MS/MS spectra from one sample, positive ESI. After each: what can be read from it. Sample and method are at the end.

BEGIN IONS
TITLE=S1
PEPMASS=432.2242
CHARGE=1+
70.0654 21 C4H8N+
72.0810 14 C4H10N+
84.0445 7 C4H6NO+
84.0809 10 C5H10N+
86.0965 89 C5H12N+
87.0998 5
120.0809 14 C8H10N+
129.1025 7 C6H13N2O+
132.0812 7 C9H10N+
146.0602 11 C9H8NO+
159.0917 30 C10H11N2+
183.1132 14 C9H15N2O2+
187.0867 9 C11H11N2O+
188.0708 100 C11H10NO2+
189.0744 11
199.1809 30 C11H23N2O+
205.0973 64 C11H13N2O2+
206.1009 16
227.1756 8 C12H23N2O2+
274.1185 10 C14H16N3O3+ (C7H14N2O2 lost)
302.1133 5 C15H16N3O4+ (C6H14N2O lost)
319.1082 5
END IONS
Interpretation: Tentatively CCC(C)C(N)C(=O)NC(CC(N)=O)C(=O)NC(Cc1c[nH]c2ccccc12)C(=O)O or a related isomer (C21H29N5O5, [M+H]+). Estimated probability 0.51. Retention 3.0 min.

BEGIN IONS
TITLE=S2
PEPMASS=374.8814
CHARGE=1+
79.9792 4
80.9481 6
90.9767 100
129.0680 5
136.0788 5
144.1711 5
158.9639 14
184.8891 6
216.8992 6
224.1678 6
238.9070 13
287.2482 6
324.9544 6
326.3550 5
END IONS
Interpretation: Likely inorganic or metal-containing ion. Estimated probability 0.80. Retention 6.5 min.

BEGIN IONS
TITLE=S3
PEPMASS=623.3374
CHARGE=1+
70.0654 59 C4H8N+
72.0810 22 C4H10N+
74.0603 6 C3H8NO+
84.0445 6 C4H6NO+
84.0809 11 C5H10N+
86.0965 100 C5H12N+
87.0996 5
91.8886 6
101.0710 5 C4H9N2O+
102.0549 5 C4H8NO2+
110.0714 14 C5H8N3+
116.0707 12 C5H10NO2+
120.0809 23 C8H10N+
129.1024 20 C6H13N2O+
136.0760 13 C8H10NO+
155.0817 5 C7H11N2O2+
185.0923 8 C8H13N2O3+
221.1033 15 C10H13N4O2+
239.1026 4
249.0980 24
272.1605 11 C12H22N3O4+
350.1717 5 C17H24N3O5+
END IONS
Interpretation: Tentative composition C27H48N6NaO9+. This ion alone may not settle the call. Estimated probability 0.68. Retention 2.9 min.

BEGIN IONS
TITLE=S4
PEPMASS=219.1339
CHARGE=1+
60.0448 100 C2H6NO+ (C7H13NO3 lost)
61.0482 3
70.0654 4 C4H8N+ (C5H11NO4 lost)
72.0811 6 C4H10N+ (C5H9NO4 lost)
84.0809 4
86.0965 73 C5H12N+ (C4H7NO4 lost)
87.0554 6 C3H7N2O+ (C6H12O3 lost)
87.0999 3
110.0714 5
120.0810 11 C8H10N+ (CH9NO4 lost)
130.0655 3
132.1021 92 C6H14NO2+ (C3H5NO2 lost)
133.1053 3
146.0601 11
158.0601 7
173.1286 45 C8H17N2O2+ (CH2O2 lost)
174.1319 5
175.0867 22
201.1239 7 C9H17N2O3+ (H2O lost)
219.1339 13 C9H19N2O4+ precursor
END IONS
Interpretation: Ion C9H19N2O4+, likely [M+H]+ of C9H18N2O4; structure open. Estimated probability 0.97. Retention 1.0 min.
Ranked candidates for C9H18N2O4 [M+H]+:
- Serylleucine, CC(C)CC(NC(=O)C(N)CO)C(=O)O, p=0.30
- Ser-Ile, CCC(C)C(NC(=O)C(N)CO)C(=O)O, p=0.13
- something else, p=0.57

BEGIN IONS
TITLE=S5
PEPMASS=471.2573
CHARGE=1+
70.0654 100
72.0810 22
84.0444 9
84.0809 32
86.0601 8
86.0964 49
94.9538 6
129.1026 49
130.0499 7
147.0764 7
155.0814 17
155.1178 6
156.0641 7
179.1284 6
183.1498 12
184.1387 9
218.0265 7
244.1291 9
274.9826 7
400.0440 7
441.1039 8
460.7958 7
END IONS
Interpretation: Low-mass fragments fit 155.1178 C8H15N2O+, 155.0814 C7H11N2O2+, 147.0764 C5H11N2O3+, 130.0499 C5H8NO3+, 129.1026 C6H13N2O+, 86.0964 C5H12N+, 86.0601 C4H8NO+, 84.0809 C5H10N+, 84.0444 C4H6NO+, 72.0810 C4H10N+, 70.0654 C4H8N+. Formula: undetermined. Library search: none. Retention 1.6 min.

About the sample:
Species: Clostridium perfringes
MS platform: Q Exactive
Preparation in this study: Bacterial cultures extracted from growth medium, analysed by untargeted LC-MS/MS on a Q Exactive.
Sample: material: bacterial culture; strain: G000013285 | Clostridium perfringens ATCC 13124; time: 0 h; treatment: no bile acids (control)
Title: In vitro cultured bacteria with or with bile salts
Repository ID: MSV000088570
